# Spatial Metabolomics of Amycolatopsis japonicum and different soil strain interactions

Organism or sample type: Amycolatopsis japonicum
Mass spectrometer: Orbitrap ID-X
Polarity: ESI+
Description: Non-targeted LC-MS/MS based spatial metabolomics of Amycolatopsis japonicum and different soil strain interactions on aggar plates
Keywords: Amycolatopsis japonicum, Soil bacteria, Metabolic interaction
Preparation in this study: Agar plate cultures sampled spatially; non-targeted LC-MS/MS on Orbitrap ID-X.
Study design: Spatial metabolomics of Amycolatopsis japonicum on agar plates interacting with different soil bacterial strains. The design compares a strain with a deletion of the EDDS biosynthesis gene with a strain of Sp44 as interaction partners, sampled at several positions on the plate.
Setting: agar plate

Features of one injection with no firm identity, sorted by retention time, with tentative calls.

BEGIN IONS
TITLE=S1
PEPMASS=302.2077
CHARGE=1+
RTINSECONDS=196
86.0961 100 C5H12N+
72.0804 60 C4H10N+
157.1334 45 C8H17N2O+
143.1179 30 C7H15N2O+
185.1284 4
END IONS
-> Tentatively Ala-Ile-Val, CCC(C)C(NC(=O)C(C)N)C(=O)NC(C(=O)O)C(C)C or a related isomer (C14H27N3O4, [M+H]+).
Possible structures for C14H27N3O4 [M+H]+ (probability): Ala-Ile-Val, CCC(C)C(NC(=O)C(C)N)C(=O)NC(C(=O)O)C(C)C, p=55%; Ala-Leu-Val, CC(C)CC(NC(=O)C(C)N)C(=O)NC(C(=O)O)C(C)C, p=6%; something else, p=39%

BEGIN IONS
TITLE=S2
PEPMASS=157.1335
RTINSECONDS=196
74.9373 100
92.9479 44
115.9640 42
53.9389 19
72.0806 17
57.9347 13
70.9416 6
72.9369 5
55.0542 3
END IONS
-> The ion is C8H17N2O+. A better scan would help confirm this. Much of the strong signal is not assigned to this ion.

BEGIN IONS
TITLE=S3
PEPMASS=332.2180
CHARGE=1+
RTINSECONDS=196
86.0962 100 C5H12N+
74.0598 36 C3H8NO+
142.1226 29 C8H16NO+
187.1441 29 C9H19N2O2+
72.0805 25 C4H10N+
219.1340 17 C9H19N2O4+
173.1285 15 C8H17N2O2+
152.1070 15 C9H14NO+
128.1069 12 C7H14NO+
215.1389 10 C10H19N2O3+
118.0861 9 C5H12NO2+
125.1072 6 C7H13N2+
201.1232 6 C9H17N2O3+
70.0649 5 C4H8N+
134.0967 4 C9H12N+
84.0441 4 C4H6NO+
170.0605 4
139.0858 4
END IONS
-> Tentatively Ile-Thr-Val, CCC(C)C(N)C(=O)NC(C(=O)NC(C(=O)O)C(C)C)C(C)O or a related isomer (C15H29N3O5, [M+H]+).
Possible structures for C15H29N3O5 [M+H]+ (probability): Ile-Thr-Val, CCC(C)C(N)C(=O)NC(C(=O)NC(C(=O)O)C(C)C)C(C)O, p=41%; Leu-Thr-Val, CC(C)CC(N)C(=O)NC(C(=O)NC(C(=O)O)C(C)C)C(C)O, p=7%; something else, p=52%

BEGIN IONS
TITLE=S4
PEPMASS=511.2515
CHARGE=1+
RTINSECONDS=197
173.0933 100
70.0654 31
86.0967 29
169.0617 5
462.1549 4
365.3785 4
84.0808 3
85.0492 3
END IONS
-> Low-mass fragments fit 86.0967 C5H12N+, 70.0654 C4H8N+. Possible markers: 86.0967 (leucine or isoleucine immonium), 70.0654 (proline immonium).

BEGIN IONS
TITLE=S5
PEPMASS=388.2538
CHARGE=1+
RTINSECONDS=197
89.0595 100 C4H9O2+
133.0860 44 C6H13O3+
114.0914 10
86.0963 10
70.0648 8
132.0655 7
177.1128 6 C8H17O4+
87.0437 5 C4H7O2+
116.0705 4
187.9671 3
91.8784 3
END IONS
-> Likely Octaethylene glycol, OCCOCCOCCOCCOCCOCCOCCOCCO (C16H34O9, [M+NH4]+). Likely class: Organooxygen compounds.
Possible structures for C16H34O9 [M+NH4]+ (probability): Octaethylene glycol, OCCOCCOCCOCCOCCOCCOCCOCCO, p=89%; something else, p=11%

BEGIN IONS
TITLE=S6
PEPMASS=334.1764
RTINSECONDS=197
70.0647 100 C4H8N+
141.1019 18 C7H13N2O+
263.1389 14 C14H19N2O3+ (C3H5NO lost)
120.0803 5 C8H10N+
169.0969 5 C8H13N2O2+
86.0960 4
END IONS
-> Likely Ala-Pro-Phe, CC(N)C(=O)N1CCCC1C(=O)NC(Cc1ccccc1)C(=O)O or a close isomer (C17H23N3O4, [M+H]+).
Possible structures for C17H23N3O4 [M+H]+ (probability): Ala-Pro-Phe, CC(N)C(=O)N1CCCC1C(=O)NC(Cc1ccccc1)C(=O)O, p=75%; something else, p=25%

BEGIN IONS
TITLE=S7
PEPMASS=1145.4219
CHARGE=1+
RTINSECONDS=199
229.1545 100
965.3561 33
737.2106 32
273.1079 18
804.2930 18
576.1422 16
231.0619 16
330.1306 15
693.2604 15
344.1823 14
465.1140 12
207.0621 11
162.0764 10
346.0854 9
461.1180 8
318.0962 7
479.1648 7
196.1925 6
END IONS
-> Mass differences fit C6H12O6 to 965.3561.

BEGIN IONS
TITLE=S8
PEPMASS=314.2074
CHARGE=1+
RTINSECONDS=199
201.1233 100 C9H17N2O3+
155.1178 100 C8H15N2O+
86.0962 65 C5H12N+
98.0962 42 C6H12N+
112.1119 40 C7H14N+
169.1336 30 C9H17N2O+
72.0806 21 C4H10N+
197.1284 20 C10H17N2O2+
69.0696 18 C5H9+
70.0649 13 C4H8N+
84.0807 12 C5H10N+
110.0712 8 C5H8N3+
84.0444 6 C4H6NO+
151.0516 6
239.2115 5 C14H27N2O+ (CHNO3 lost)
132.8989 5
END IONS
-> C15H28N3O4+; most likely C15H27N3O4 as [M+H]+. No structure assigned.

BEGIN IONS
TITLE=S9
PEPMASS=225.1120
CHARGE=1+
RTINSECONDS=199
151.0754 100 C9H11O2+ (C3H6O2 lost)
91.0540 65 C7H7+
119.0491 29 C8H7O+
84.0442 10
86.0597 10
95.0490 6 C6H7O+
75.0440 4 C3H7O2+
137.0600 4 C8H9O2+ (C4H8O2 lost)
86.0962 4
57.0334 3
END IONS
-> C12H17O4+; most likely C12H16O4 as [M+H]+. No structure assigned.
Possible structures for C12H16O4 [M+H]+ (probability): 2-(4-hydroxy-3-methoxyphenyl)ethyl propanoate, CCC(=O)OCCc1ccc(O)c(OC)c1, p=24%; something else, p=76%

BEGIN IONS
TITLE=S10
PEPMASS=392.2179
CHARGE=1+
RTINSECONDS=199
70.0649 100 C4H8N+
279.1339 37 C14H19N2O4+
183.1489 13 C10H19N2O+
86.0962 11 C5H12N+
211.1440 5 C11H19N2O2+
120.0807 4 C8H10N+
166.0864 4
181.0969 3
182.0810 3
END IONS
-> Tentatively Ile-Pro-Tyr, CCC(C)C(N)C(=O)N1CCCC1C(=O)NC(Cc1ccc(O)cc1)C(=O)O or a related isomer (C20H29N3O5, [M+H]+).
Possible structures for C20H29N3O5 [M+H]+ (probability): Ile-Pro-Tyr, CCC(C)C(N)C(=O)N1CCCC1C(=O)NC(Cc1ccc(O)cc1)C(=O)O, p=29%; Leu-Pro-Tyr, CC(C)CC(N)C(=O)N1CCCC1C(=O)NC(Cc1ccc(O)cc1)C(=O)O, p=15%; something else, p=56%

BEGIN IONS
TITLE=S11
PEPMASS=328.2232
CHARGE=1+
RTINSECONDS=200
70.0648 100 C4H8N+
215.1393 38 C10H19N2O3+
86.0961 15 C5H12N+
229.1552 12 C11H21N2O3+ (C5H9NO lost)
72.0806 7 C4H10N+
120.0808 6 C8H10N+
183.1490 4 C10H19N2O+
141.1023 3
98.0599 3
END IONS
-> Tentatively CCC(C)C(NC(=O)C1CCCN1C(=O)C(N)C(C)C)C(=O)O or a related isomer (C16H29N3O4, [M+H]+).
Possible structures for C16H29N3O4 [M+H]+ (probability): Ile-Pro-Val, CCC(C)C(N)C(=O)N1CCCC1C(=O)NC(C(=O)O)C(C)C, p=28%; Leu-Pro-Val, CC(C)CC(N)C(=O)N1CCCC1C(=O)NC(C(=O)O)C(C)C, p=10%; CCC(C)C(NC(=O)C1CCCN1C(=O)C(N)C(C)C)C(=O)O, p=3%; something else, p=59%

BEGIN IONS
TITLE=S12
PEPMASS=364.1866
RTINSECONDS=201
70.0648 100 C4H8N+
263.1393 27 C14H19N2O3+
171.1128 19 C8H15N2O2+
120.0808 12 C8H10N+
74.0598 11 C3H8NO+
157.0969 8 C7H13N2O2+
84.0803 8 C5H10N+
72.0806 6 C4H10N+
84.0443 5 C4H6NO+
64.8817 5
86.0963 4 C5H12N+
73.8932 4
62.0469 4
END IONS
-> Likely Thr-Pro-Phe, CC(O)C(N)C(=O)N1CCCC1C(=O)NC(Cc1ccccc1)C(=O)O or a close isomer (C18H25N3O5, [M+H]+). Likely class: Polypeptides.
Possible structures for C18H25N3O5 [M+H]+ (probability): Thr-Pro-Phe, CC(O)C(N)C(=O)N1CCCC1C(=O)NC(Cc1ccccc1)C(=O)O, p=72%; something else, p=28%

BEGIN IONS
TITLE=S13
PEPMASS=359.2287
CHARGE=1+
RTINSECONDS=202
72.0805 100 C4H10N+
120.0805 43 C8H10N+
86.0961 31 C5H12N+
70.0648 28 C4H8N+
143.1179 18 C7H15N2O+
129.1021 14 C6H13N2O+
124.0753 13 C7H10NO+
84.0803 13 C5H10N+
229.1540 8 C11H21N2O3+
170.0602 8 C11H8NO+
118.0865 7 C5H12NO2+
157.1334 5 C8H17N2O+
132.1020 5 C6H14NO2+
121.0844 5
101.0706 5 C4H9N2O+
227.1569 5
158.0634 5
294.1171 4
END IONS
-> Ion formula probably C16H31N4O5+.

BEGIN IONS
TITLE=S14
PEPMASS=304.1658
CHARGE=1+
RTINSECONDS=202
159.0916 100 C10H11N2+
144.0807 48 C10H10N+
132.0806 42 C9H10N+
130.0650 21 C9H8N+
170.0602 21 C11H8NO+
70.0648 19 C4H8N+
72.0804 18 C4H10N+
116.0704 10 C5H10NO2+
287.1409 9
98.0599 8 C5H8NO+
226.8941 6
157.1082 5
160.0755 4 C10H10NO+
208.8826 4
217.1337 4
172.1120 3
276.1826 3
END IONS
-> Likely tryptophylvaline, CC(C)C(NC(=O)C(N)Cc1c[nH]c2ccccc12)C(=O)O or a close isomer (C16H21N3O3, [M+H]+). Likely class: Carboxylic acids and derivatives.
Possible structures for C16H21N3O3 [M+H]+ (probability): tryptophylvaline, CC(C)C(NC(=O)C(N)Cc1c[nH]c2ccccc12)C(=O)O, p=73%; something else, p=27%

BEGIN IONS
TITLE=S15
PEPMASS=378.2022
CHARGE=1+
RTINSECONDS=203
70.0649 100 C4H8N+
185.0922 43 C8H13N2O3+
134.0963 31 C9H12N+
120.0806 25 C8H10N+
263.1397 17
201.1231 15 C9H17N2O3+
125.0707 12 C6H9N2O+
86.0963 12 C5H12N+
166.0866 8 C9H12NO2+
167.0815 8 C8H11N2O2+
146.0968 7 C10H12N+
116.0705 6 C5H10NO2+
88.0391 6 C3H6NO2+
213.0882 6
150.0577 5
187.0725 4
301.1179 4
84.0803 4
END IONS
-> C19H28N3O5+; most likely C19H27N3O5 as [M+H]+. No structure assigned.
Possible structures for C19H27N3O5 [M+H]+ (probability): CNC(Cc1ccccc1)C(=O)NC(C(=O)N1CCCC1C(=O)O)C(C)O (in silico), p=14%; something else, p=86%

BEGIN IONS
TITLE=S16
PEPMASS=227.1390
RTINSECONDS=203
86.0963 100 C5H12N+
86.0599 63 C4H8NO+
68.0493 38 C4H6N+
114.0550 23 C5H8NO2+
70.0650 20 C4H8N+
97.0394 19 C4H5N2O+
227.1400 13 C11H19N2O3+ (precursor)
123.0259 10
97.0105 8
69.0696 8 C5H9+
55.0543 7 C4H7+
153.1388 6 C9H17N2+ (C2H2O3 lost)
105.0696 6 C8H9+
81.0695 6 C6H9+
166.0688 6
114.0912 5 C6H12NO+
136.1116 5 C9H14N+ (C2H5NO3 lost)
72.0443 5 C3H6NO+
END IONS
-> Tentatively cyclo(L-Leu-L-4-Hyp), CC(C)CC1NC(=O)C2CC(O)CN2C1=O or a related isomer (C11H18N2O3, [M+H]+).
Possible structures for C11H18N2O3 [M+H]+ (probability): cyclo(L-Leu-L-4-Hyp), CC(C)CC1NC(=O)C2CC(O)CN2C1=O, p=41%; CC(C)CC1NC(=O)C2C(O)CCN2C1=O, p=26%; CCC(C)C1NC(=O)C2C(O)CCN2C1=O, p=5%; CCC(C)C1NC(=O)C2CCC(O)N2C1=O, p=4%; CC(C)CC1N=C(O)C2CCC(O)N2C1=O, p=3%; something else, p=21%

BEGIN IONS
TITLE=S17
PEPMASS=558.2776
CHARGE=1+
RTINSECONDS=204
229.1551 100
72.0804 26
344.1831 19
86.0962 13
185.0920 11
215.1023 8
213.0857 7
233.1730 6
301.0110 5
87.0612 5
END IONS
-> Low-mass fragments fit 86.0962 C5H12N+, 72.0804 C4H10N+.

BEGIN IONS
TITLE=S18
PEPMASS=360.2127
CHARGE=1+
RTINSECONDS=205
72.0810 100 C4H10N+
70.0653 47 C4H8N+
86.0967 44 C5H12N+
201.1246 38
146.1186 36
84.0447 20 C4H6NO+
102.0555 16 C4H8NO2+
229.1208 16 C13H15N3O+•
132.1027 15 C6H14NO2+
197.1295 12
243.1358 11 C14H17N3O+•
120.0814 9 C8H10N+
247.1137 9
213.1259 9
123.1175 8 C9H15+
198.1139 7
143.1187 6
183.1139 6
END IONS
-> C16H30N3O6+; most likely C16H29N3O6 as [M+H]+. No structure assigned.
Possible structures for C16H29N3O6 [M+H]+ (probability): Val-Glu-Ile, CCC(C)C(NC(=O)C(CCC(=O)O)NC(=O)C(N)C(C)C)C(=O)O, p=7%; Glu-Val-Ile, CCC(C)C(NC(=O)C(NC(=O)C(N)CCC(=O)O)C(C)C)C(=O)O, p=3%; something else, p=90%

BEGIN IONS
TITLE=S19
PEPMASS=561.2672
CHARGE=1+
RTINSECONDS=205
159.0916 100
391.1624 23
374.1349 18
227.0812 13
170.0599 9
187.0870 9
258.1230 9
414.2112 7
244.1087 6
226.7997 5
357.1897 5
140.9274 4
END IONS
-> Low-mass fragments fit 159.0916 C10H11N2+. Possible markers: 159.0916 (tryptophan immonium). Ranked ion formulas (unconfirmed): C26H37N6O8+ (score 0.09, explains 83%).

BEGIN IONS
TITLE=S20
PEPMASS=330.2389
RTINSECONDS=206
86.0961 100 C5H12N+
72.0805 37 C4H10N+
185.1649 29 C10H21N2O+
136.0755 17 C8H10NO+
137.0791 12
70.0648 8 C4H8N+
213.1597 6 C11H21N2O2+
69.0696 5 C5H9+
217.1548 5 C10H21N2O3+
136.0635 4
249.7307 3
END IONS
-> C16H32N3O4+; most likely C16H31N3O4 as [M+H]+. No structure assigned.
Possible structures for C16H31N3O4 [M+H]+ (probability): Leu-Val-Val, CC(C)CC(N)C(=O)NC(C(=O)NC(C(=O)O)C(C)C)C(C)C, p=11%; Ile-Val-Val, CCC(C)C(N)C(=O)NC(C(=O)NC(C(=O)O)C(C)C)C(C)C, p=5%; Val-Ile-Val, CCC(C)C(NC(=O)C(N)C(C)C)C(=O)NC(C(=O)O)C(C)C, p=5%; Val-Leu-Val, CC(C)CC(NC(=O)C(N)C(C)C)C(=O)NC(C(=O)O)C(C)C, p=3%; something else, p=76%

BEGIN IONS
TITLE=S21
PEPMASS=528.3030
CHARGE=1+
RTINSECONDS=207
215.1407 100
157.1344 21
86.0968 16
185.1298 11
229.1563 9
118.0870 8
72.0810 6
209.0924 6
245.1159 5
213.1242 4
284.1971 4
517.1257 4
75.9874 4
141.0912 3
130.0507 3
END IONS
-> Low-mass fragments fit 86.0968 C5H12N+, 72.0810 C4H10N+. Possible markers: 86.0968 (leucine or isoleucine immonium).

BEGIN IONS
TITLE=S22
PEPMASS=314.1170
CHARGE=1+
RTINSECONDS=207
151.0502 100 C7H7N2O2+
268.1298 63
125.0708 24 C6H9N2O+
169.0431 22 C7H9N2OS+
86.0961 13 C5H12N+
123.0551 10 C6H7N2O+
197.0379 10 C8H9N2O2S+
72.0804 9 C4H10N+
84.0810 8 C5H10N+
112.0214 7 C5H6NS+
70.0651 7 C4H8N+
222.1130 6 C12H16NO3+ (CH4N2OS lost)
95.0603 6 C5H7N2+
111.0552 6 C5H7N2O+
141.0480 6 C6H9N2S+
98.0965 5 C6H12N+
215.1403 4
314.1178 4 C13H20N3O4S+ (precursor)
END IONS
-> Ion formula probably C13H20N3O4S+.

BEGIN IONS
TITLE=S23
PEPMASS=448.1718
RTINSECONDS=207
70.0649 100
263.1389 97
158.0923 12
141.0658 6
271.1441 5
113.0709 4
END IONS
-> Ranked ion formulas (unconfirmed): C21H26N3O8+ (score 0.79, explains 95%). Top candidate: [M+H]+ of C21H25N3O8. If C21H26N3O8+: fragment formulas: 271.1441 C16H19N2O2+, 263.1389 C14H19N2O3+, 158.0923 C6H12N3O2+, 141.0658 C6H9N2O2+, 70.0649 C4H8N+.

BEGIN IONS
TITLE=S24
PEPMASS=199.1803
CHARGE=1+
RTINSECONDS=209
74.0962 100 C4H12N+
86.0962 44 C5H12N+
70.0649 22 C4H8N+
100.0756 15 C5H10NO+ (C6H13N lost)
55.0540 14 C4H7+
72.0443 10 C3H6NO+
72.0806 6 C4H10N+
125.0710 5
56.0494 5 C3H6N+
67.0539 4 C5H7+
122.9624 4
83.0850 4 C6H11+
95.0858 4 C7H11+
65.0071 4
123.9427 4
77.0187 4
END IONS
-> C11H23N2O+; most likely C11H22N2O as [M+H]+. No structure assigned.
Possible structures for C11H22N2O [M+H]+ (probability): 3-cyclohexyl-1,1-diethylurea, CCN(CC)C(=O)NC1CCCCC1, p=20%; something else, p=80%

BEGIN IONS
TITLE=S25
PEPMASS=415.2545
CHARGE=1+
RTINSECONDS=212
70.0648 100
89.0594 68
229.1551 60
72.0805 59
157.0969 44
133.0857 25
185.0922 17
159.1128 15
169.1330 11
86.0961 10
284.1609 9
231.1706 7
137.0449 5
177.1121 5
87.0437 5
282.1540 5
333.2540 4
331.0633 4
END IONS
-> Low-mass fragments fit 169.1330 C9H17N2O+, 159.1128 C7H15N2O2+, 157.0969 C7H13N2O2+, 133.0857 C6H13O3+, 89.0594 C4H9O2+, 86.0961 C5H12N+, 72.0805 C4H10N+, 70.0648 C4H8N+. Possible markers: 133.0857 (polyethylene glycol unit), 89.0594 (polyethylene glycol unit), 70.0648 (proline immonium). Ranked ion formulas (unconfirmed): C19H35N4O6+ (score 0.10, explains 87%).
